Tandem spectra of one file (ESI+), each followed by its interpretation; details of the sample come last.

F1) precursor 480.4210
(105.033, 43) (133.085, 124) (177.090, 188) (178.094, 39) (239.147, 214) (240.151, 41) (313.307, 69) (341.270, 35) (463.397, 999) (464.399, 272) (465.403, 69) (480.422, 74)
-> Ion C26H58NO6+, likely [M+NH4]+ of C26H54O6; structure open. Observed at 8.0 min.
Peaks: m/z 105.033 C7H5O+ | m/z 239.147 C10H23O6+ | m/z 463.397 C26H55O6+ (NH3 lost) | m/z 480.422 precursor
Structure candidates for C26H54O6 [M+NH4]+, most likely first: 2-[2-[2-[2-(2-hexadecoxyethoxy)ethoxy]ethoxy]ethoxy]ethanol, CCCCCCCCCCCCCCCCOCCOCCOCCOCCOCCO, p=50% | none of these, p=50%

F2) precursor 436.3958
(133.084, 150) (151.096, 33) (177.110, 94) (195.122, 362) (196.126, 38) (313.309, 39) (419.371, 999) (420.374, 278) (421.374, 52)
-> Tentatively 2-[2-[2-(2-hexadecoxyethoxy)ethoxy]ethoxy]ethanol, CCCCCCCCCCCCCCCCOCCOCCOCCOCCO or a related isomer (C24H50O5, [M+NH4]+). Likely class: Organooxygen compounds. Observed at 8.1 min.
Peaks: m/z 195.122 C8H19O5+ | m/z 419.371 C24H51O5+ (NH3 lost)
Structure candidates for C24H50O5 [M+NH4]+, most likely first: 2-[2-[2-(2-hexadecoxyethoxy)ethoxy]ethoxy]ethanol, CCCCCCCCCCCCCCCCOCCOCCOCCOCCO, p=54% | none of these, p=46%

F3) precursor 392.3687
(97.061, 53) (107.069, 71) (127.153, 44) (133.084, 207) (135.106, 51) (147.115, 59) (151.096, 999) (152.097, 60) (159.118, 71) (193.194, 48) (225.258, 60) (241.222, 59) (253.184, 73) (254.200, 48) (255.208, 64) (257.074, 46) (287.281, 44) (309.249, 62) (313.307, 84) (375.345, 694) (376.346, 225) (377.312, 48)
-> Ion formula probably C22H50NO4+. This scan alone may not settle the call. Observed at 8.1 min.
Peaks: m/z 107.069 C4H11O3+ | m/z 147.115 C11H15+ | m/z 151.096 C6H15O4+ | m/z 193.194 C14H25+ | m/z 313.307 C20H41O2+ (C2H9NO2 lost) | m/z 375.345 C22H47O4+ (NH3 lost)
Structure candidates for C22H46O4 [M+NH4]+, most likely first: 2-[2-(2-hexadecoxyethoxy)ethoxy]ethanol, CCCCCCCCCCCCCCCCOCCOCCOCCO, p=24% | none of these, p=76%

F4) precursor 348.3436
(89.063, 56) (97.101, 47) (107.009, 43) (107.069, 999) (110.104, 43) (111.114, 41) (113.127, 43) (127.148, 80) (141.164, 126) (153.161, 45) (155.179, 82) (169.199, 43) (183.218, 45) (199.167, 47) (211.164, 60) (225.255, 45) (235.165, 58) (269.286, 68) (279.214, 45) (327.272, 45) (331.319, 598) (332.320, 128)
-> Ion C20H46NO3+, likely [M+NH4]+ of C20H42O3; structure open. This scan alone may not settle the call. Observed at 8.1 min.
Peaks: m/z 97.101 C7H13+ | m/z 107.069 C4H11O3+ | m/z 127.148 C9H19+ | m/z 141.164 C10H21+ | m/z 155.179 C11H23+ | m/z 331.319 C20H43O3+ (NH3 lost)
Structure candidates for C20H42O3 [M+NH4]+, most likely first: 2-(2-hexadecoxyethoxy)ethanol, CCCCCCCCCCCCCCCCOCCOCCO, p=28% | none of these, p=72%

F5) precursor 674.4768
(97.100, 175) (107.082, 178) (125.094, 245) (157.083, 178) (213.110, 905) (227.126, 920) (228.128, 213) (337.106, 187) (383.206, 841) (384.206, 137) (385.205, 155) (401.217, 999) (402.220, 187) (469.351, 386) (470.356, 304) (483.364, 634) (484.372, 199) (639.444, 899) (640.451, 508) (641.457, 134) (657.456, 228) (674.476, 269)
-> Ion formula probably C36H68NO10+. Observed at 8.1 min.
Peaks: m/z 97.100 C7H13+ | m/z 125.094 C8H13O+ | m/z 213.110 C11H17O4+ | m/z 227.126 C12H19O4+ | m/z 385.205 C16H33O10+ | m/z 401.217 C20H33O8+ | m/z 469.351 C27H49O6+ | m/z 483.364 C28H51O6+ | m/z 639.444 C36H63O9+ (H2O + NH3 lost) | m/z 657.456 C36H65O10+ (NH3 lost) | m/z 674.476 precursor

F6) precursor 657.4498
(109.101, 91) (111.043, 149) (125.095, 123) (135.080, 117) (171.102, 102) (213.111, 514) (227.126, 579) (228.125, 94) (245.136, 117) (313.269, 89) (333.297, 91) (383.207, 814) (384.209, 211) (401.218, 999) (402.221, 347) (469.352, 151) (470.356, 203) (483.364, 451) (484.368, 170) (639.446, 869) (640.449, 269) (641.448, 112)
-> Ion formula probably C36H65O10+. Observed at 8.1 min.
Peaks: m/z 109.101 C8H13+ | m/z 111.043 C6H7O2+ | m/z 125.095 C8H13O+ | m/z 135.080 C9H11O+ | m/z 171.102 C9H15O3+ | m/z 213.111 C11H17O4+ | m/z 227.126 C12H19O4+ | m/z 245.136 C12H21O5+ | m/z 313.269 C19H37O3+ | m/z 333.297 C19H41O4+ | m/z 383.207 C20H31O7+ | m/z 401.218 C20H33O8+ | m/z 469.352 C27H49O6+ | m/z 483.364 C28H51O6+ | m/z 639.446 C36H63O9+ (H2O lost)

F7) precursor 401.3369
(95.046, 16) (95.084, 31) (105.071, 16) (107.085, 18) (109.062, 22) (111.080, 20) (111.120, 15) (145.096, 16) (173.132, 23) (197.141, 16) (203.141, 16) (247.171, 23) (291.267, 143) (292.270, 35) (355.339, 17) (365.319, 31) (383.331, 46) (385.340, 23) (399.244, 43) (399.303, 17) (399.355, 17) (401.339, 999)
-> Ion formula probably C27H45O2+. This scan alone may not settle the call. Observed at 8.1 min.
Peaks: m/z 95.084 C7H11+ | m/z 105.071 C8H9+ | m/z 107.085 C8H11+ | m/z 111.080 C7H11O+ | m/z 173.132 C13H17+ | m/z 203.141 C14H19O+ | m/z 291.267 C20H35O+ | m/z 365.319 C27H41+ (2 H2O lost) | m/z 383.331 C27H43O+ (H2O lost) | m/z 401.339 precursor
Structure candidates for C27H44O2 [M+H]+, most likely first: alfacalcidol, C=C1C(=CC=C2CCCC3(C)C2CCC3C(C)CCCC(C)C)CC(O)CC1O, p=23% | cholesta-5,7-dien-3beta,25-diol, CC(CCCC(C)(C)O)C1CCC2C3=CC=C4CC(O)CCC4(C)C3CCC21C, p=4% | 25-epoxycholesterol, CC(CCC1OC1(C)C)C1CCC2C3CC=C4CC(O)CCC4(C)C3CCC12C, p=3% | none of these, p=70%

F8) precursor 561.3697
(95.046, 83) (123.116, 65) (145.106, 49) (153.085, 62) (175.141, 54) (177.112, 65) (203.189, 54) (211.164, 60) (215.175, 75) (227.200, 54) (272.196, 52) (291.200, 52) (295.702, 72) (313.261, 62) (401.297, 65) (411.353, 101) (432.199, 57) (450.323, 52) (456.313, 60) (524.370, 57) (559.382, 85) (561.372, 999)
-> Ion formula probably C31H54NaO7+. Another ion of the same compound would help confirm this. Observed at 8.2 min.
Peaks: m/z 95.046 C4H8NaO+ | m/z 211.164 C11H24NaO2+ | m/z 227.200 C14H27O2+ | m/z 401.297 C24H42NaO3+ | m/z 411.353 C27H48NaO+ | m/z 561.372 precursor

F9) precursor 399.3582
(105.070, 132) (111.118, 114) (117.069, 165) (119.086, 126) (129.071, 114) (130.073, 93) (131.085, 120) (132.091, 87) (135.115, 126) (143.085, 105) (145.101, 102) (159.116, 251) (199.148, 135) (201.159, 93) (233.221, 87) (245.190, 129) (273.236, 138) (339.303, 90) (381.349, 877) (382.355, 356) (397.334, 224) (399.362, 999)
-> Ion formula probably C28H47O+. This scan alone may not settle the call. Observed at 8.2 min.
Peaks: m/z 105.070 C8H9+ | m/z 111.118 C8H15+ | m/z 117.069 C9H9+ | m/z 119.086 C9H11+ | m/z 129.071 C10H9+ | m/z 131.085 C10H11+ | m/z 135.115 C10H15+ | m/z 143.085 C11H11+ | m/z 145.101 C11H13+ | m/z 159.116 C12H15+ | m/z 199.148 C15H19+ | m/z 245.190 C17H25O+ | m/z 339.303 C25H39+ (C3H8O lost) | m/z 381.349 C28H45+ (H2O lost) | m/z 399.362 precursor
Structure candidates for C28H46O [M+H]+, most likely first: Dihydrotachysterol, CC1CCC(O)CC1=CC=C1CCCC2(C)C1CCC2C(C)C=CC(C)C(C)C, p=23% | Brassicasterol, CC(C)C(C)C=CC(C)C1CCC2C3CC=C4CC(O)CCC4(C)C3CCC12C, p=9% | campesta-7,22E-dien-3beta-ol, CC(C)C(C)C=CC(C)C1CCC2C3=CCC4CC(O)CCC4(C)C3CCC21C, p=7% | none of these, p=61%

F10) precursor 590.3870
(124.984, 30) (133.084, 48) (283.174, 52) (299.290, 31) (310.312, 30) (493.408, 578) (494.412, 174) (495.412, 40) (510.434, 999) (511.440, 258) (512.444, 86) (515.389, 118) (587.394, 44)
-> Ion formula probably C27H60NO10S+. Observed at 8.2 min.

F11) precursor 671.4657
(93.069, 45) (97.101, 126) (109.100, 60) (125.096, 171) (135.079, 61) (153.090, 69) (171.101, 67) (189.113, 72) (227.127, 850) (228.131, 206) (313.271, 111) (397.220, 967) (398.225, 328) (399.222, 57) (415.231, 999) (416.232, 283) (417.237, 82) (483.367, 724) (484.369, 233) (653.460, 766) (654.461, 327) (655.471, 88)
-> Ion formula probably C37H67O10+. Observed at 8.3 min.
Peaks: m/z 93.069 C7H9+ | m/z 97.101 C7H13+ | m/z 109.100 C8H13+ | m/z 125.096 C8H13O+ | m/z 135.079 C9H11O+ | m/z 153.090 C9H13O2+ | m/z 171.101 C9H15O3+ | m/z 189.113 C9H17O4+ | m/z 227.127 C12H19O4+ | m/z 313.271 C19H37O3+ | m/z 397.220 C21H33O7+ | m/z 415.231 C21H35O8+ | m/z 483.367 C28H51O6+ | m/z 653.460 C37H65O9+ (H2O lost)

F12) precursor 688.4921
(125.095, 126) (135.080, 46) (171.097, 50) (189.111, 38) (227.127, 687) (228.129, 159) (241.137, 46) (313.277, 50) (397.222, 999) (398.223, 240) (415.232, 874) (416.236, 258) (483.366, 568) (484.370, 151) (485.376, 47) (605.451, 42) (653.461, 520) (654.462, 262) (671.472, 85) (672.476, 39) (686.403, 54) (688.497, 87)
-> Composition C37H70NO10+; not identified further. Likely class: Glycerolipids. Observed at 8.3 min.
Peaks: m/z 125.095 C8H13O+ | m/z 135.080 C9H11O+ | m/z 227.127 C12H19O4+ | m/z 415.232 C21H35O8+ | m/z 483.366 C28H51O6+ | m/z 653.461 C37H65O9+ (H2O + NH3 lost) | m/z 671.472 C37H67O10+ (NH3 lost) | m/z 688.497 precursor

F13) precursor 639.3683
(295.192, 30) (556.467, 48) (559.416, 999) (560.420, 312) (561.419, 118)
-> Ion formula probably C29H60NaO11S+. This scan alone may not settle the call. Observed at 8.3 min.
Peaks: m/z 559.416 C29H60NaO8+ (SO3 lost)
Structure candidates for C29H60O11S [M+Na]+, most likely first: CCCCCCCCCCCCCCCOCCOCCOCCOCCOCCOCCOCCOS(=O)(=O)O (in silico), p=11% | none of these, p=89%

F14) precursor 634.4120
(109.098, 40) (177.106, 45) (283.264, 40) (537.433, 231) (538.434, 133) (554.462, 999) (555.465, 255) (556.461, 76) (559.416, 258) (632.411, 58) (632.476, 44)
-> Ion C29H64NO11S+, likely [M+NH4]+ of C29H60O11S; structure open. Observed at 8.3 min.

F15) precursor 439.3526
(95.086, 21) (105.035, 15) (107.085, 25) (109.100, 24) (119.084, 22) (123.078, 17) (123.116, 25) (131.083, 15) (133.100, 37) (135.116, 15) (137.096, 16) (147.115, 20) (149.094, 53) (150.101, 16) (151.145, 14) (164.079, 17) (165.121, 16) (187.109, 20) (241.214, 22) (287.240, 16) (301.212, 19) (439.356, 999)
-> Ion formula probably C30H47O2+. This scan alone may not settle the call. Observed at 8.3 min.
Peaks: m/z 95.086 C7H11+ | m/z 105.035 C7H5O+ | m/z 107.085 C8H11+ | m/z 109.100 C8H13+ | m/z 119.084 C9H11+ | m/z 123.116 C9H15+ | m/z 133.100 C10H13+ | m/z 135.116 C10H15+ | m/z 137.096 C9H13O+ | m/z 147.115 C11H15+ | m/z 149.094 C10H13O+ | m/z 187.109 C13H15O+ | m/z 241.214 C15H29O2+ | m/z 301.212 C20H29O2+ | m/z 439.356 precursor

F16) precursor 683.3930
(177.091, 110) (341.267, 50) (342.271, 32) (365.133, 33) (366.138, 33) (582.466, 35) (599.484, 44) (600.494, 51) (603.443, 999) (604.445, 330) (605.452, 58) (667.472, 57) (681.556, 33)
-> Ion C31H64NaO12S+, likely [M+Na]+ of C31H64O12S; structure open. Observed at 8.3 min.
Peaks: m/z 177.091 C11H13O2+ | m/z 603.443 C31H64NaO9+ (SO3 lost)
Structure candidates for C31H64O12S [M+Na]+, most likely first: CCCCCCCCCCCCCCCOCCOCCOCCOCCOCCOCCOCCOCCOS(=O)(=O)O (in silico), p=19% | none of these, p=81%

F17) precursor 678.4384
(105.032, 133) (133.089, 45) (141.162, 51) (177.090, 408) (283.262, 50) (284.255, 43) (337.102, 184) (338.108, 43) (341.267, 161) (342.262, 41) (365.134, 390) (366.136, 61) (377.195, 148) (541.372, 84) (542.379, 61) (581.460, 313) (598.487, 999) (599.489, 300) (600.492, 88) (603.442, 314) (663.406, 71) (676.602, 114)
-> Ion formula probably C31H68NO12S+. Another ion of the same compound would help confirm this. Observed at 8.3 min.

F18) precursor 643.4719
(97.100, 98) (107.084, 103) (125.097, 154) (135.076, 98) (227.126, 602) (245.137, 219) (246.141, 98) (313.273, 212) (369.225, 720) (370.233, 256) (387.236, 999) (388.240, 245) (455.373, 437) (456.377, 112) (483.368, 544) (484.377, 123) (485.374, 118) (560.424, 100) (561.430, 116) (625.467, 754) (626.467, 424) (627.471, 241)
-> Ion formula probably C36H67O9+. Observed at 8.3 min.
Peaks: m/z 97.100 C7H13+ | m/z 107.084 C8H11+ | m/z 125.097 C8H13O+ | m/z 227.126 C12H19O4+ | m/z 245.137 C12H21O5+ | m/z 313.273 C19H37O3+ | m/z 369.225 C20H33O6+ | m/z 387.236 C20H35O7+ | m/z 455.373 C27H51O5+ | m/z 483.368 C28H51O6+ | m/z 561.430 C31H61O8+ (C5H6O lost) | m/z 625.467 C36H65O8+ (H2O lost)

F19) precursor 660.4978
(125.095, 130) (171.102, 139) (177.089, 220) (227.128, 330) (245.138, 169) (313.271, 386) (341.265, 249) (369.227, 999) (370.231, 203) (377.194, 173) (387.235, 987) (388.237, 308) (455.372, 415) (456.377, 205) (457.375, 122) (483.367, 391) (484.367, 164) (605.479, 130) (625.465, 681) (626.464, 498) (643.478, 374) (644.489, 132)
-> Composition C36H70NO9+; not identified further. Observed at 8.3 min.
Peaks: m/z 125.095 C8H13O+ | m/z 171.102 C9H15O3+ | m/z 177.089 C11H13O2+ | m/z 227.128 C12H19O4+ | m/z 245.138 C12H21O5+ | m/z 313.271 C19H37O3+ | m/z 341.265 C20H37O4+ | m/z 387.235 C20H35O7+ | m/z 455.372 C27H51O5+ | m/z 483.367 C28H51O6+ | m/z 625.465 C36H65O8+ (H2O + NH3 lost) | m/z 626.464 C35H64NO8+ (CH6O lost) | m/z 643.478 C36H67O9+ (NH3 lost)

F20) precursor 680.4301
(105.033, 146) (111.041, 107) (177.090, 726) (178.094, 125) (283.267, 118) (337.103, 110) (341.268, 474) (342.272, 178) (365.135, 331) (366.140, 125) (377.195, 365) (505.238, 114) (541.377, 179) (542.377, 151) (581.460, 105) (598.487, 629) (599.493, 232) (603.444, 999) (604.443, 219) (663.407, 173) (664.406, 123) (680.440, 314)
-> Ion formula probably C37H62NO10+. This scan alone may not settle the call. Observed at 8.4 min.
Peaks: m/z 105.033 C7H5O+ | m/z 177.090 C11H13O2+ | m/z 341.268 C20H37O4+ | m/z 377.195 C21H29O6+ | m/z 542.377 C33H52NO5+ | m/z 663.407 C37H59O10+ (NH3 lost) | m/z 664.406 C36H58NO10+ (CH4 lost) | m/z 680.440 precursor

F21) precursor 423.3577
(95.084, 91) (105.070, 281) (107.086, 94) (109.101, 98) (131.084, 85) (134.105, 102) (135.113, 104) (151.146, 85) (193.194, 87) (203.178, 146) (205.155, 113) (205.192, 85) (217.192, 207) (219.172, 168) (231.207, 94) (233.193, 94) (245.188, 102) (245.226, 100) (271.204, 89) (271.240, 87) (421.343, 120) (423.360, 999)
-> Ion formula probably C30H47O+. This scan alone may not settle the call. Observed at 8.4 min.
Peaks: m/z 95.084 C7H11+ | m/z 105.070 C8H9+ | m/z 107.086 C8H11+ | m/z 109.101 C8H13+ | m/z 131.084 C10H11+ | m/z 151.146 C11H19+ | m/z 193.194 C14H25+ | m/z 203.178 C15H23+ | m/z 205.155 C14H21O+ | m/z 205.192 C15H25+ | m/z 217.192 C16H25+ | m/z 219.172 C15H23O+ | m/z 231.207 C17H27+ | m/z 245.188 C17H25O+ | m/z 245.226 C18H29+ | m/z 271.204 C19H27O+ | m/z 271.240 C20H31+ | m/z 423.360 precursor

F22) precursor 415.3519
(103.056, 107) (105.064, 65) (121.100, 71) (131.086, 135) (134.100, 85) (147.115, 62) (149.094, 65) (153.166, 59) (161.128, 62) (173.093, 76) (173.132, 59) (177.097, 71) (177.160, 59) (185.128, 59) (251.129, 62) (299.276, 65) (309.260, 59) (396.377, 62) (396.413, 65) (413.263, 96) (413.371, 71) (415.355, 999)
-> Ion formula probably C28H47O2+. This scan alone may not settle the call. Observed at 8.4 min.

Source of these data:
Species: Homo sapiens
Mass spectrometer: maXis
Material: skin swab
Dataset: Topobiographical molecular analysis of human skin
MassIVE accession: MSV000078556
